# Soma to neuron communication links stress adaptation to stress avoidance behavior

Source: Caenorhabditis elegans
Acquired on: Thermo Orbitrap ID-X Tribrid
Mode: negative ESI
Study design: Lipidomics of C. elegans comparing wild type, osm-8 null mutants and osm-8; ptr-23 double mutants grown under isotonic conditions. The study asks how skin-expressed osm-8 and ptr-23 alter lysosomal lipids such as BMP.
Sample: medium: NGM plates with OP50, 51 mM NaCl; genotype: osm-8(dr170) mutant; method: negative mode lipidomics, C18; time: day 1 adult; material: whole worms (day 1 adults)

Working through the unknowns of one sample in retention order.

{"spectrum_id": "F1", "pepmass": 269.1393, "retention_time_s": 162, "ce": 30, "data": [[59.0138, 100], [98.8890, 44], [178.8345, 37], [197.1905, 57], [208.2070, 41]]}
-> Best ion formula, uncertain: C14H21O5-. The spectrum may be mixed.

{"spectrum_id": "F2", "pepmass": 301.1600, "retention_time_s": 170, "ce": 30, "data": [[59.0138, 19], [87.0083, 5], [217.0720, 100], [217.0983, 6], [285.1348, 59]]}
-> No annotation.

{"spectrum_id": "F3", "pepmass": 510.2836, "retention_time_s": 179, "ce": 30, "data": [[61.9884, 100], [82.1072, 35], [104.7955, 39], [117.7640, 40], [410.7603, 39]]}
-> Ion formula C23H45NO9P-; adduct and structure open. Another ion of the same compound would help confirm this. Some main peaks are unassigned, so the spectrum may be mixed. The spectrum may be mixed.

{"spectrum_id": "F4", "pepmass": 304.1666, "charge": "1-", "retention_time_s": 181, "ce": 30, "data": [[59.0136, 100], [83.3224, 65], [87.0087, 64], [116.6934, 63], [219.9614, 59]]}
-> Best ion formula, uncertain: C16H22N3O3-. Another ion of the same compound would help confirm this. Some main peaks are unassigned, so the spectrum may be mixed.

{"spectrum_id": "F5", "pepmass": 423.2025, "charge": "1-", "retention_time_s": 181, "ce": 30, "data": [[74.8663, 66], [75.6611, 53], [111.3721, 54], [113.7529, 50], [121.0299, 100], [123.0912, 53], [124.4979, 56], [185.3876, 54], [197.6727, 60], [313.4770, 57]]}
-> Best ion formula, uncertain: C22H31O8-. This scan alone may not settle the call. Some main peaks are unassigned, so the spectrum may be mixed.

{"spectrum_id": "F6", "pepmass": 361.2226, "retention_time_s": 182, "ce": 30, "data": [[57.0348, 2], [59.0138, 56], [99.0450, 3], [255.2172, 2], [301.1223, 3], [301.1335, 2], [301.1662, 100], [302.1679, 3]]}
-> Tentative formulas, best first: C18H33O7- 0.93. If C18H33O7-: fragment formulas: 301.1662 C15H25O6-, 59.0138 C2H3O2-. The spectrum may be mixed.

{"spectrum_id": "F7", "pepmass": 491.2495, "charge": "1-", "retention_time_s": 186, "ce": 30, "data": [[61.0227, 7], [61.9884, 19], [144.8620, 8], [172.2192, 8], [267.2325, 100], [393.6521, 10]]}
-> Ion formula C23H39O11-; adduct and structure open. This scan alone may not settle the call. (p = 0.90) The spectrum may be mixed.
Peaks: 267.2325 C17H31O2-

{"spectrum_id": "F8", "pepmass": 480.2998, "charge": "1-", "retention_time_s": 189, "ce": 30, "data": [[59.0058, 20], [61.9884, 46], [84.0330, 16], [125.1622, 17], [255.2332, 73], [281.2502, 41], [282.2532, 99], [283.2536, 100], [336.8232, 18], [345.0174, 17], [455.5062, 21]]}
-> Best ion formula, uncertain: C23H45NO7P-. What was isolated is the M+2 isotope of that ion.

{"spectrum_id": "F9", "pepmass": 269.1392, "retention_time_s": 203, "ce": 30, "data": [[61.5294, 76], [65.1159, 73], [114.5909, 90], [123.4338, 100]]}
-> Best ion formula, uncertain: C14H21O5-. This scan alone may not settle the call. The spectrum may be mixed.

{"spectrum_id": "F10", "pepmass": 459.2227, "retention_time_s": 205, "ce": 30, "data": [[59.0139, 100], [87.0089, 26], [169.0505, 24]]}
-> Best ion formula, uncertain: C22H35O10-. (p = 0.64) The spectrum may be mixed.
Peaks: 59.0139 C2H3O2-; 87.0089 C3H3O3-; 169.0505 C8H9O4-

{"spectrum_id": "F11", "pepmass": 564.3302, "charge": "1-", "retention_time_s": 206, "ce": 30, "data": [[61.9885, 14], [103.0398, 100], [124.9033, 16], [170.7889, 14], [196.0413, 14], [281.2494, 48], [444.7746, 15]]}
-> Best ion formula, uncertain: C27H51NO9P-. Another ion of the same compound would help confirm this. (p = 0.60).
Peaks: 103.0398 C4H7O3-; 281.2494 C18H33O2-

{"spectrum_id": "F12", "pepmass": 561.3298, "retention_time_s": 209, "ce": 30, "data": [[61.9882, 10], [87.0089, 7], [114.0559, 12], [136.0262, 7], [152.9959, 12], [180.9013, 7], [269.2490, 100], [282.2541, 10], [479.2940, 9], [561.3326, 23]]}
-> Not annotated.

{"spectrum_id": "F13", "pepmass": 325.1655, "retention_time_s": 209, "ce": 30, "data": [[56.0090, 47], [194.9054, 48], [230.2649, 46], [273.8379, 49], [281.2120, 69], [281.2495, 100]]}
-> Best ion formula, uncertain: C17H25O6-. Another ion of the same compound would help confirm this. The spectrum may be mixed.

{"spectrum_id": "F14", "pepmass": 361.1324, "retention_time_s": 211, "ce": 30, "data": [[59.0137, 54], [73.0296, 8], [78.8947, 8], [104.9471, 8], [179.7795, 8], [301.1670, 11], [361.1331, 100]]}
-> Tentative formulas, best first: C16H25O7S- 0.12; C18H22N2O4P- 0.09. The spectrum may be mixed.

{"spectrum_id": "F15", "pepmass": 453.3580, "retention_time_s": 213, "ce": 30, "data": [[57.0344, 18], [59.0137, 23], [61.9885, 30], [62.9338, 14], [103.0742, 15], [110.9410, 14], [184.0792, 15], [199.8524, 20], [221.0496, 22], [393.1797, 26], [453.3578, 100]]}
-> Best ion formula, uncertain: C27H49O5-. This scan alone may not settle the call. Some main peaks are unassigned, so the spectrum may be mixed. The spectrum may be mixed.

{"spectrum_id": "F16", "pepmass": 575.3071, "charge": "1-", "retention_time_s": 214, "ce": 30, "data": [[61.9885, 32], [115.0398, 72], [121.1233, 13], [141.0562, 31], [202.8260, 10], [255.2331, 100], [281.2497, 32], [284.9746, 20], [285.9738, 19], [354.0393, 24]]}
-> Best ion formula, uncertain: C28H47O12-. (p = 0.69) The spectrum may be mixed.
Peaks: 115.0398 C5H7O3-; 141.0562 C7H9O3-; 255.2331 C16H31O2-; 281.2497 C18H33O2-

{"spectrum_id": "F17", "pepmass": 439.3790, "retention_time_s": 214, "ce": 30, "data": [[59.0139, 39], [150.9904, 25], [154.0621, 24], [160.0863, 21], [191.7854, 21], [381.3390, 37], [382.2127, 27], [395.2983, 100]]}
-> Best ion formula, uncertain: C27H51O4-. This scan alone may not settle the call. The spectrum may be mixed.

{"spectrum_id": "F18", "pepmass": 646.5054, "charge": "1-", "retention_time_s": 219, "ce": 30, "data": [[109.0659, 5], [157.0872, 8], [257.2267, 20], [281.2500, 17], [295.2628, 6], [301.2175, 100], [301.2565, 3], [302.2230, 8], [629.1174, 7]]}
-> No confident match or formula.

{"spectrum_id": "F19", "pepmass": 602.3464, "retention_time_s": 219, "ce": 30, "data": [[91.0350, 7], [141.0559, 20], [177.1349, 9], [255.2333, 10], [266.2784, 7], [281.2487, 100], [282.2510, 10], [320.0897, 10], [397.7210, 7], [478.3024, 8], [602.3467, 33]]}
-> Tentative formulas, best first: C30H53NO9P- 0.88. If right, neutral C30H54NO9P, [M-H]-. If C30H53NO9P-: assigned ions: 320.0897 C12H19NO7P-, 281.2487 C18H33O2-, 255.2333 C16H31O2-, 141.0559 C7H9O3-.

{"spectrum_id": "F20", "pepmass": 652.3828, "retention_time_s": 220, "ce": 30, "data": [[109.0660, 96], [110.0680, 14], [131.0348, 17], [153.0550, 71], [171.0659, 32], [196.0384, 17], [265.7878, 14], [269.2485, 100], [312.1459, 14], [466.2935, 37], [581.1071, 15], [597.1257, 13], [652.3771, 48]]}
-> Best ion formula, uncertain: C31H59NO11P-. Another ion of the same compound would help confirm this. (p = 0.84).
Peaks: 109.0660 C7H9O-; 131.0348 C5H7O4-; 153.0550 C8H9O3-; 171.0659 C8H11O4-; 196.0384 C5H11NO5P-; 269.2485 C17H33O2-; 312.1459 C15H22NO6-; 466.2935 C22H45NO7P-; 652.3771 C31H59NO11P- (precursor)

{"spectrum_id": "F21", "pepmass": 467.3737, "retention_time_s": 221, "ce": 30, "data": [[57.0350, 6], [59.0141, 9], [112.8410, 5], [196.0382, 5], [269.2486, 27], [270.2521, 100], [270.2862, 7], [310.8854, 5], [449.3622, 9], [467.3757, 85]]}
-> No annotation. The spectrum may be mixed.

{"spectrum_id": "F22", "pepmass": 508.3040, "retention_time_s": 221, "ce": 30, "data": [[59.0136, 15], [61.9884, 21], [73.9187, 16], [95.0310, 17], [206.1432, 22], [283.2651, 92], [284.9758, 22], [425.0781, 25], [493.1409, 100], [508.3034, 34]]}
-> Best ion formula, uncertain: C24H47NO8P-. Another ion of the same compound would help confirm this.
